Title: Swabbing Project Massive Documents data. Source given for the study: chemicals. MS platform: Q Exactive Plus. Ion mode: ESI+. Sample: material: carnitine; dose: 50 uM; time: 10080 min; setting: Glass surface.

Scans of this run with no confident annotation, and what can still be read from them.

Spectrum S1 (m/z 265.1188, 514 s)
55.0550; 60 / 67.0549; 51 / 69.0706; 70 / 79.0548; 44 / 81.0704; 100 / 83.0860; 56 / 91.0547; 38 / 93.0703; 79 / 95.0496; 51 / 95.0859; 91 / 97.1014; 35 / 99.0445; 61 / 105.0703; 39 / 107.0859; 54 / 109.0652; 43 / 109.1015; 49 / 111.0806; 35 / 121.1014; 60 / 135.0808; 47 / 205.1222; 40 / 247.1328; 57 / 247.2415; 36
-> [M+H]+ of C13H16N2O4, probably Phenylacetylglutamine, NC(=O)CCC(NC(=O)Cc1ccccc1)C(=O)O. A better scan would help confirm this.
Ranked candidates for C13H16N2O4 [M+H]+: Phenylacetylglutamine, NC(=O)CCC(NC(=O)Cc1ccccc1)C(=O)O: 75%; not listed: 25%

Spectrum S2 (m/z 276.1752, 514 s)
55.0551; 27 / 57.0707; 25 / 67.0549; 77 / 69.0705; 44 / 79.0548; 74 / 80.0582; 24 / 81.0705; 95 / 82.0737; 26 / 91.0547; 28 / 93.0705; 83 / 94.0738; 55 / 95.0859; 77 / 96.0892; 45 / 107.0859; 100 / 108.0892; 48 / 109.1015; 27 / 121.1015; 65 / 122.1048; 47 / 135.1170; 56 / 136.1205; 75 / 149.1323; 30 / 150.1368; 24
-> Ion formula C20H22N+; adduct and structure open. A better scan would help confirm this.

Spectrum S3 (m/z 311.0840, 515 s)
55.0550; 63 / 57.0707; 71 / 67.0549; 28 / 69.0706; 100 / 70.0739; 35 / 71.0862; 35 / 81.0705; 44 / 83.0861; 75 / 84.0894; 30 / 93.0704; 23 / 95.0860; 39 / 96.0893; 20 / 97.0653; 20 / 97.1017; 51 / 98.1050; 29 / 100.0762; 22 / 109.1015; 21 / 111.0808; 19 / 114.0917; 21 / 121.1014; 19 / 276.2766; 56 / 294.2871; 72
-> By mass alone: 97.1017 C7H13+, 83.0861 C6H11+, 69.0706 C5H9+, 57.0707 C4H9+, 55.0550 C4H7+. No formula scored well. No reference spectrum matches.

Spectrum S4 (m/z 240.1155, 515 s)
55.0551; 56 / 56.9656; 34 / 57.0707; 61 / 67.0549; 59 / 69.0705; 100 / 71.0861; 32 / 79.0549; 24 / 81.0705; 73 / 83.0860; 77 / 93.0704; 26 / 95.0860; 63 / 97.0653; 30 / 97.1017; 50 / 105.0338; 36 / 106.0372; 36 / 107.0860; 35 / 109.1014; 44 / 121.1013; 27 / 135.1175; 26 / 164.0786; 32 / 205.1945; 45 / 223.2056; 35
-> Ion formula probably C13H19ClNO+. A better scan would help confirm this.

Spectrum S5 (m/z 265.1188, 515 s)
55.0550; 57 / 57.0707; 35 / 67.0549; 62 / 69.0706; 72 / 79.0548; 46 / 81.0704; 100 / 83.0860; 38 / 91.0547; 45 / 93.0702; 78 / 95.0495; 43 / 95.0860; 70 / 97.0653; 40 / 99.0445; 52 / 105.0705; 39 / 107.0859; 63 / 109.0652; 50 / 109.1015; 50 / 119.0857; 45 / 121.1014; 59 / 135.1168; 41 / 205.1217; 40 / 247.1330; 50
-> [M+H]+ of C13H16N2O4, probably Phenylacetylglutamine, NC(=O)CCC(NC(=O)Cc1ccccc1)C(=O)O. Class: Carboxylic acids and derivatives. A better scan would help confirm this.
Ranked candidates for C13H16N2O4 [M+H]+: Phenylacetylglutamine, NC(=O)CCC(NC(=O)Cc1ccccc1)C(=O)O: 75%; not listed: 25%

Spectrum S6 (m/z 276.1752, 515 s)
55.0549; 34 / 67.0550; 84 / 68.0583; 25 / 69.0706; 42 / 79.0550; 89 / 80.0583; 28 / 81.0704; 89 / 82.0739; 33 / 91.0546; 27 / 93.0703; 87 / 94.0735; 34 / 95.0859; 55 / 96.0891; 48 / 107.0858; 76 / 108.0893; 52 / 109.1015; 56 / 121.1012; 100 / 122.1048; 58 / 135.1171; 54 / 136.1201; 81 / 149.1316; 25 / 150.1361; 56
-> Ion formula C20H22N+; adduct and structure open. A better scan would help confirm this.

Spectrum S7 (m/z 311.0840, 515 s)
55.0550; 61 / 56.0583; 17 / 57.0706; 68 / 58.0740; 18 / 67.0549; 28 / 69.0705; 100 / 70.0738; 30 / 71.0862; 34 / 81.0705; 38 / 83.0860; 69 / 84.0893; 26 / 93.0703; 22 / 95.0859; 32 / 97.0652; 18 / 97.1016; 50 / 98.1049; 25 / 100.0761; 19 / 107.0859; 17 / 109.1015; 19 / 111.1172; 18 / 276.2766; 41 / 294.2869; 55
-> By mass alone: 97.1016 C7H13+, 83.0860 C6H11+, 69.0705 C5H9+, 57.0706 C4H9+, 55.0550 C4H7+. No formula scored well. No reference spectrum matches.

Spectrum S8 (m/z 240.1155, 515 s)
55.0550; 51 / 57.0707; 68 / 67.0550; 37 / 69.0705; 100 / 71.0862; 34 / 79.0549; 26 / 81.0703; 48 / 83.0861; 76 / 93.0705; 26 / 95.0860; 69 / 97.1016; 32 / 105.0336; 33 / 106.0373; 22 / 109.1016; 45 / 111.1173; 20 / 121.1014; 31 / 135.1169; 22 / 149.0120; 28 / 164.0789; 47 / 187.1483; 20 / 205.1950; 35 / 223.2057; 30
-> Ion formula probably C13H19ClNO+. A better scan would help confirm this.
